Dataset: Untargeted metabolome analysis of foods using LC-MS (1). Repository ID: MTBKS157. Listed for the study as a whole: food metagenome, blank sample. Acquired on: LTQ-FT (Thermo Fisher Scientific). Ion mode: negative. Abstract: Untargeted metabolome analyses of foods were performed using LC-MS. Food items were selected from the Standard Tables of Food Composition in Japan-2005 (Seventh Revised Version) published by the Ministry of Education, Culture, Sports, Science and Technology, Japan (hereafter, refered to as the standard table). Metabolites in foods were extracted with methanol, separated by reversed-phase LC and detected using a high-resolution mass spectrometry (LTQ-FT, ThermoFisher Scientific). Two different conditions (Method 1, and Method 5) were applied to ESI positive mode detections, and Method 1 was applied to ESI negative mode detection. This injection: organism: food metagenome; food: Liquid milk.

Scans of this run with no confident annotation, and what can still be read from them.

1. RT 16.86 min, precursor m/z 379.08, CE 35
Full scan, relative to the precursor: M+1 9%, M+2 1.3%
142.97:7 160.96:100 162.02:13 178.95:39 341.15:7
Reads as inorganic or metal-containing ion. Estimated probability 0.65.

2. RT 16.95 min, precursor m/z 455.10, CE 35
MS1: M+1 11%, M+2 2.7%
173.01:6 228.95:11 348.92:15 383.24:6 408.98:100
Reads as inorganic or metal-containing ion. Estimated probability 0.65.

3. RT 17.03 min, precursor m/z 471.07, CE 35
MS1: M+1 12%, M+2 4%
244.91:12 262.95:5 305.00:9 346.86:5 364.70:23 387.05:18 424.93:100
Reads as inorganic or metal-containing ion. Estimated probability 0.65.
